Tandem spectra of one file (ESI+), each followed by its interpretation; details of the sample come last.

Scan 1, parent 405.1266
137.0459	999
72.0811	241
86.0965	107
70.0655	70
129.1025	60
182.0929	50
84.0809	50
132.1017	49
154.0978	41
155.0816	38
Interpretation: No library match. Candidate ion formulas, none certain: C15H17N8O6+ 0.25. Small ions: 137.0459 C5H5N4O+, 129.1025 C6H13N2O+, 86.0965 C5H12N+, 72.0811 C4H10N+, 70.0655 C4H8N+. RT = 22 s

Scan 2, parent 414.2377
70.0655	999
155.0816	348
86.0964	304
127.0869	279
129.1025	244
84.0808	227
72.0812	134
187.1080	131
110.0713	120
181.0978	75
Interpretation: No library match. Candidate ion formulas, none certain: C23H32N3O4+ 0.09. Small ions: 155.0816 C7H11N2O2+, 129.1025 C6H13N2O+, 127.0869 C6H11N2O+, 110.0713 C5H8N3+, 86.0964 C5H12N+, 84.0808 C5H10N+, 72.0812 C4H10N+, 70.0655 C4H8N+. Possible markers: 86.0964 (leucine or isoleucine immonium), 84.0808 (lysine or pipecolate immonium), 70.0655 (proline immonium). RT = 47 s

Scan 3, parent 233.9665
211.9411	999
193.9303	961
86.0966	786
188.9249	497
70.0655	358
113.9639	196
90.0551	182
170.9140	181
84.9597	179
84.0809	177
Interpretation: Reads as inorganic or metal-containing ion. RT = 68 s

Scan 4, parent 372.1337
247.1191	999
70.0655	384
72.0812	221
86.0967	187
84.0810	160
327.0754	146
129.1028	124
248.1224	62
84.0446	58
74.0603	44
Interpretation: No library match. Candidate ion formulas, none certain: C14H22N5O5S+ 0.28. Precursor loses C2H7N to 327.0754. Small ions: 129.1028 C6H13N2O+, 86.0967 C5H12N+, 84.0810 C5H10N+, 84.0446 C4H6NO+, 72.0812 C4H10N+, 70.0655 C4H8N+. Possible markers: 86.0967 (leucine or isoleucine immonium), 84.0810 (lysine or pipecolate immonium), 70.0655 (proline immonium). RT = 86 s

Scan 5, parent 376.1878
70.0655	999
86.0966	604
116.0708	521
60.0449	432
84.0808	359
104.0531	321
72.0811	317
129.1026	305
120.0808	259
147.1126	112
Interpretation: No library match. Candidate ion formulas, none certain: C19H26N3O5+ 0.18. Small ions: 147.1126 C6H15N2O2+, 129.1026 C6H13N2O+, 120.0808 C8H10N+, 116.0708 C5H10NO2+, 86.0966 C5H12N+, 84.0808 C5H10N+, 72.0811 C4H10N+, 70.0655 C4H8N+, 60.0449 C2H6NO+. Possible markers: 120.0808 (phenylalanine immonium), 86.0966 (leucine or isoleucine immonium), 84.0808 (lysine or pipecolate immonium). RT = 94 s

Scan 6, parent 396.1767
120.0809	999	C8H10N+
70.0655	195	C4H8N+
86.0965	106	C5H12N+
72.0811	67	C4H10N+
84.0809	66	C5H10N+
129.1022	64	C6H13N2O+
249.1234	52	C13H17N2O3+
267.1337	50	C13H19N2O4+
121.0843	41
60.0448	40	C2H6NO+
Interpretation: Tentatively Phe-Glu-Thr, CC(O)C(NC(=O)C(CCC(=O)O)NC(=O)C(N)Cc1ccccc1)C(=O)O or a related isomer (C18H25N3O7, [M+H]+). RT = 140 s

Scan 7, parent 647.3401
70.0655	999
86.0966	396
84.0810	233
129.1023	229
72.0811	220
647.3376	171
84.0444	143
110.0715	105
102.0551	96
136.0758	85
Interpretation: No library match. No confident formula. Small ions: 136.0758 C8H10NO+, 129.1023 C6H13N2O+, 102.0551 C4H8NO2+, 86.0966 C5H12N+, 84.0810 C5H10N+, 84.0444 C4H6NO+, 72.0811 C4H10N+, 70.0655 C4H8N+. Possible markers: 86.0966 (leucine or isoleucine immonium), 84.0810 (lysine or pipecolate immonium), 70.0655 (proline immonium). RT = 166 s

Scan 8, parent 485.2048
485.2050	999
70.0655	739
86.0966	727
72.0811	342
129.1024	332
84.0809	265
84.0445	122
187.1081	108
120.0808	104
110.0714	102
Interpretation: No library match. Candidate ion formulas, none certain: C22H34N2O8P+ 0.42. Small ions: 129.1024 C6H13N2O+, 120.0808 C8H10N+, 110.0714 C5H8N3+, 86.0966 C5H12N+, 84.0809 C5H10N+, 84.0445 C4H6NO+, 72.0811 C4H10N+, 70.0655 C4H8N+. Possible markers: 86.0966 (leucine or isoleucine immonium), 84.0809 (lysine or pipecolate immonium), 84.0445 (glutamate or glutamine fragment). RT = 182 s

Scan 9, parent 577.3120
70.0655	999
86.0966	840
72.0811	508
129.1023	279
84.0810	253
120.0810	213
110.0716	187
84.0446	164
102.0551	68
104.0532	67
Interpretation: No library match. No confident formula. Small ions: 129.1023 C6H13N2O+, 120.0810 C8H10N+, 102.0551 C4H8NO2+, 86.0966 C5H12N+, 84.0810 C5H10N+, 84.0446 C4H6NO+, 72.0811 C4H10N+, 70.0655 C4H8N+. Possible markers: 120.0810 (phenylalanine immonium), 86.0966 (leucine or isoleucine immonium), 84.0810 (lysine or pipecolate immonium). RT = 202 s

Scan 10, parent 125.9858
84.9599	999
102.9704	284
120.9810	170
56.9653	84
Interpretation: Reads as calcium adduct ion (CaC3H4NO2+). RT = 220 s

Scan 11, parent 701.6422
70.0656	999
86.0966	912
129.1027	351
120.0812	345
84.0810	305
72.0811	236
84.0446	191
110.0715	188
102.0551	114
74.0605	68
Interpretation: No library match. Candidate ion formulas, none certain: C41H85N2O6+ 0.17. Small ions: 129.1027 C6H13N2O+, 120.0812 C8H10N+, 110.0715 C5H8N3+, 102.0551 C4H8NO2+, 86.0966 C5H12N+, 84.0810 C5H10N+, 84.0446 C4H6NO+, 74.0605 C3H8NO+, 72.0811 C4H10N+, 70.0656 C4H8N+. Possible markers: 120.0812 (phenylalanine immonium), 110.0715 (histidine immonium), 86.0966 (leucine or isoleucine immonium). RT = 223 s

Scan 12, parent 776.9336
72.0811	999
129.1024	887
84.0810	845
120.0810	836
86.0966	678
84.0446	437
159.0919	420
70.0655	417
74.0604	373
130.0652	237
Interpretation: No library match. No confident formula. Small ions: 159.0919 C10H11N2+, 130.0652 C9H8N+, 129.1024 C6H13N2O+, 120.0810 C8H10N+, 86.0966 C5H12N+, 84.0810 C5H10N+, 84.0446 C4H6NO+, 74.0604 C3H8NO+, 72.0811 C4H10N+, 70.0655 C4H8N+. Possible markers: 159.0919 (tryptophan immonium), 130.0652 (indole methylene), 120.0810 (phenylalanine immonium). RT = 233 s

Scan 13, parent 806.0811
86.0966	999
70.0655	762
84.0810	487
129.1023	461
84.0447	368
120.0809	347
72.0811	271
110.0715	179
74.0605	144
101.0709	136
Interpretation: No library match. No confident formula. Small ions: 129.1023 C6H13N2O+, 120.0809 C8H10N+, 110.0715 C5H8N3+, 101.0709 C4H9N2O+, 86.0966 C5H12N+, 84.0810 C5H10N+, 84.0447 C4H6NO+, 74.0605 C3H8NO+, 72.0811 C4H10N+, 70.0655 C4H8N+. Possible markers: 120.0809 (phenylalanine immonium), 110.0715 (histidine immonium), 86.0966 (leucine or isoleucine immonium). RT = 241 s

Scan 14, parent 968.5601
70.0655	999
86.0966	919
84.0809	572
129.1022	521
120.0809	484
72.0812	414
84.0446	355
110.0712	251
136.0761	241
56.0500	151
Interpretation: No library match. No confident formula. Small ions: 136.0761 C8H10NO+, 120.0809 C8H10N+, 110.0712 C5H8N3+, 86.0966 C5H12N+, 84.0809 C5H10N+, 84.0446 C4H6NO+, 72.0812 C4H10N+, 70.0655 C4H8N+, 56.0500 C3H6N+. Possible markers: 136.0761 (tyrosine immonium), 120.0809 (phenylalanine immonium), 110.0712 (histidine immonium). RT = 243 s

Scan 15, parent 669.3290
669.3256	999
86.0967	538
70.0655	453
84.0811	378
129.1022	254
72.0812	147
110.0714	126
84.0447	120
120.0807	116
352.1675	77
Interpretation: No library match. No confident formula. Small ions: 129.1022 C6H13N2O+, 120.0807 C8H10N+, 110.0714 C5H8N3+, 86.0967 C5H12N+, 84.0811 C5H10N+, 84.0447 C4H6NO+, 72.0812 C4H10N+, 70.0655 C4H8N+. Possible markers: 120.0807 (phenylalanine immonium), 110.0714 (histidine immonium), 86.0967 (leucine or isoleucine immonium). RT = 244 s

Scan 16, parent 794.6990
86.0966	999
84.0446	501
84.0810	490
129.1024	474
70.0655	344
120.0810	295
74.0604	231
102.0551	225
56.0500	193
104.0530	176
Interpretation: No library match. No confident formula. Small ions: 129.1024 C6H13N2O+, 120.0810 C8H10N+, 102.0551 C4H8NO2+, 86.0966 C5H12N+, 84.0810 C5H10N+, 84.0446 C4H6NO+, 74.0604 C3H8NO+, 70.0655 C4H8N+, 56.0500 C3H6N+. Possible markers: 120.0810 (phenylalanine immonium), 86.0966 (leucine or isoleucine immonium), 84.0810 (lysine or pipecolate immonium). RT = 244 s

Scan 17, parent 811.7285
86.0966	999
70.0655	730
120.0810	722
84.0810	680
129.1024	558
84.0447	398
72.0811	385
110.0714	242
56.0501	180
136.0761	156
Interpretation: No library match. No confident formula. Small ions: 136.0761 C8H10NO+, 129.1024 C6H13N2O+, 120.0810 C8H10N+, 110.0714 C5H8N3+, 86.0966 C5H12N+, 84.0810 C5H10N+, 84.0447 C4H6NO+, 72.0811 C4H10N+, 70.0655 C4H8N+, 56.0501 C3H6N+. Possible markers: 136.0761 (tyrosine immonium), 120.0810 (phenylalanine immonium), 110.0714 (histidine immonium). RT = 244 s

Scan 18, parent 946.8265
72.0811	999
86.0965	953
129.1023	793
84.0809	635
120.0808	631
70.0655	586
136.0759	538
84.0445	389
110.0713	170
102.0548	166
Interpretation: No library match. No confident formula. Small ions: 136.0759 C8H10NO+, 129.1023 C6H13N2O+, 120.0808 C8H10N+, 110.0713 C5H8N3+, 102.0548 C4H8NO2+, 86.0965 C5H12N+, 84.0809 C5H10N+, 84.0445 C4H6NO+, 72.0811 C4H10N+, 70.0655 C4H8N+. Possible markers: 136.0759 (tyrosine immonium), 120.0808 (phenylalanine immonium), 110.0713 (histidine immonium). RT = 256 s

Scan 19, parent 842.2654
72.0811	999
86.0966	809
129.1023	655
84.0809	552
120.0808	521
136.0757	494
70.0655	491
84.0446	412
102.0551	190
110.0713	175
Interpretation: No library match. No confident formula. Small ions: 136.0757 C8H10NO+, 129.1023 C6H13N2O+, 120.0808 C8H10N+, 110.0713 C5H8N3+, 102.0551 C4H8NO2+, 86.0966 C5H12N+, 84.0809 C5H10N+, 84.0446 C4H6NO+, 72.0811 C4H10N+, 70.0655 C4H8N+. Possible markers: 136.0757 (tyrosine immonium), 120.0808 (phenylalanine immonium), 110.0713 (histidine immonium). RT = 257 s

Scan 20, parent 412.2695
109.0648	999	C7H9O+
371.2109	889
131.0857	613	C10H11+
143.0859	536	C11H11+
93.0700	506	C7H9+
105.0699	483	C8H9+
129.0700	473	C10H9+
117.0700	428	C9H9+
97.0649	412	C6H9O+
81.0702	394	C6H9+
Interpretation: Likely formula C22H34O6 ([M+NH4]+, ion C22H38NO6+). RT = 262 s.
Structure candidates for C22H34O6 [M+NH4]+, most likely first: CCC(O)C=CC1OC(C(O)CC=CCC=CCC=CCCC(=O)O)CC1O (0.06); CCC(O)C1CC(O)C(C=CC(O)CC=CCC=CCC=CCCC(=O)O)O1 (0.04); CCC=CCC(O)C=CC1OC(C(O)CC=CCC=CCCC(=O)O)CC1O (0.03); not listed (0.87)

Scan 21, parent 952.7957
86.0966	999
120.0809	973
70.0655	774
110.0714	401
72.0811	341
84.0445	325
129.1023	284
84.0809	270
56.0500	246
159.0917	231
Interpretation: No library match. No confident formula. Small ions: 159.0917 C10H11N2+, 129.1023 C6H13N2O+, 120.0809 C8H10N+, 110.0714 C5H8N3+, 86.0966 C5H12N+, 84.0809 C5H10N+, 84.0445 C4H6NO+, 72.0811 C4H10N+, 70.0655 C4H8N+, 56.0500 C3H6N+. Possible markers: 159.0917 (tryptophan immonium), 120.0809 (phenylalanine immonium), 110.0714 (histidine immonium). RT = 265 s

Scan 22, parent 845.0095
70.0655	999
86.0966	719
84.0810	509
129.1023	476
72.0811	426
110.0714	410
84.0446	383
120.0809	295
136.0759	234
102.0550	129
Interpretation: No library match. No confident formula. Small ions: 136.0759 C8H10NO+, 129.1023 C6H13N2O+, 120.0809 C8H10N+, 110.0714 C5H8N3+, 102.0550 C4H8NO2+, 86.0966 C5H12N+, 84.0810 C5H10N+, 84.0446 C4H6NO+, 72.0811 C4H10N+, 70.0655 C4H8N+. Possible markers: 136.0759 (tyrosine immonium), 120.0809 (phenylalanine immonium), 110.0714 (histidine immonium). RT = 267 s

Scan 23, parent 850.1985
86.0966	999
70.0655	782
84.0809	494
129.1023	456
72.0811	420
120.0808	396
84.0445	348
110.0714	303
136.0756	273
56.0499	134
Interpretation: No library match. No confident formula. Small ions: 129.1023 C6H13N2O+, 120.0808 C8H10N+, 110.0714 C5H8N3+, 86.0966 C5H12N+, 84.0809 C5H10N+, 84.0445 C4H6NO+, 72.0811 C4H10N+, 70.0655 C4H8N+, 56.0499 C3H6N+. Possible markers: 120.0808 (phenylalanine immonium), 110.0714 (histidine immonium), 86.0966 (leucine or isoleucine immonium). RT = 271 s

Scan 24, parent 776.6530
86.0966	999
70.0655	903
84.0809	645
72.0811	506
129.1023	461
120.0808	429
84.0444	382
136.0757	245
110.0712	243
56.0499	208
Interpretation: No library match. No confident formula. Small ions: 129.1023 C6H13N2O+, 120.0808 C8H10N+, 110.0712 C5H8N3+, 86.0966 C5H12N+, 84.0809 C5H10N+, 84.0444 C4H6NO+, 72.0811 C4H10N+, 70.0655 C4H8N+, 56.0499 C3H6N+. Possible markers: 120.0808 (phenylalanine immonium), 110.0712 (histidine immonium), 86.0966 (leucine or isoleucine immonium). RT = 272 s

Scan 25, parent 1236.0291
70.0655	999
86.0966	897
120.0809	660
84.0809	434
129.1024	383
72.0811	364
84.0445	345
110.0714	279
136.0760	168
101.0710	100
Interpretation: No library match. No confident formula. Small ions: 136.0760 C8H10NO+, 129.1024 C6H13N2O+, 120.0809 C8H10N+, 110.0714 C5H8N3+, 101.0710 C4H9N2O+, 86.0966 C5H12N+, 84.0809 C5H10N+, 84.0445 C4H6NO+, 72.0811 C4H10N+, 70.0655 C4H8N+. Possible markers: 136.0760 (tyrosine immonium), 120.0809 (phenylalanine immonium), 110.0714 (histidine immonium). RT = 272 s

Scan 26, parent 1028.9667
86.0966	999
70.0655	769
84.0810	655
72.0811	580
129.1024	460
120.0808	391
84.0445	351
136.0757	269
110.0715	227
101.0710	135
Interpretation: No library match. No confident formula. Small ions: 136.0757 C8H10NO+, 129.1024 C6H13N2O+, 120.0808 C8H10N+, 110.0715 C5H8N3+, 101.0710 C4H9N2O+, 86.0966 C5H12N+, 84.0810 C5H10N+, 84.0445 C4H6NO+, 72.0811 C4H10N+, 70.0655 C4H8N+. Possible markers: 136.0757 (tyrosine immonium), 120.0808 (phenylalanine immonium), 110.0715 (histidine immonium). RT = 274 s

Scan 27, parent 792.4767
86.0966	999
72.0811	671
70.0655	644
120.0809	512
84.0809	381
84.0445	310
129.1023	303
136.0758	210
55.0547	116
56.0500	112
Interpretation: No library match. No confident formula. Small ions: 136.0758 C8H10NO+, 129.1023 C6H13N2O+, 120.0809 C8H10N+, 86.0966 C5H12N+, 84.0809 C5H10N+, 84.0445 C4H6NO+, 72.0811 C4H10N+, 70.0655 C4H8N+, 56.0500 C3H6N+, 55.0547 C4H7+. Possible markers: 136.0758 (tyrosine immonium), 120.0809 (phenylalanine immonium), 86.0966 (leucine or isoleucine immonium). RT = 278 s

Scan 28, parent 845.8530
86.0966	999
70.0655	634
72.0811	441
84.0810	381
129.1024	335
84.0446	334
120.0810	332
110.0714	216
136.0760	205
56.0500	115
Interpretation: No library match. No confident formula. Small ions: 136.0760 C8H10NO+, 129.1024 C6H13N2O+, 120.0810 C8H10N+, 110.0714 C5H8N3+, 86.0966 C5H12N+, 84.0810 C5H10N+, 84.0446 C4H6NO+, 72.0811 C4H10N+, 70.0655 C4H8N+, 56.0500 C3H6N+. Possible markers: 136.0760 (tyrosine immonium), 120.0810 (phenylalanine immonium), 110.0714 (histidine immonium). RT = 290 s

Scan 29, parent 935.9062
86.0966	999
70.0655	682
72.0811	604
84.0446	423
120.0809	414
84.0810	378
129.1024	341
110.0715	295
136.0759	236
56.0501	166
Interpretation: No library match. No confident formula. Small ions: 136.0759 C8H10NO+, 129.1024 C6H13N2O+, 120.0809 C8H10N+, 110.0715 C5H8N3+, 86.0966 C5H12N+, 84.0810 C5H10N+, 84.0446 C4H6NO+, 72.0811 C4H10N+, 70.0655 C4H8N+, 56.0501 C3H6N+. Possible markers: 136.0759 (tyrosine immonium), 120.0809 (phenylalanine immonium), 110.0715 (histidine immonium). RT = 293 s

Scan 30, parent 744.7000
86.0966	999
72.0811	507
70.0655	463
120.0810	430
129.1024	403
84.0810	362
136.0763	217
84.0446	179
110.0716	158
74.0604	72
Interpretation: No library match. No confident formula. Small ions: 136.0763 C8H10NO+, 129.1024 C6H13N2O+, 120.0810 C8H10N+, 86.0966 C5H12N+, 84.0810 C5H10N+, 84.0446 C4H6NO+, 74.0604 C3H8NO+, 72.0811 C4H10N+, 70.0655 C4H8N+. Possible markers: 136.0763 (tyrosine immonium), 120.0810 (phenylalanine immonium), 86.0966 (leucine or isoleucine immonium). RT = 302 s
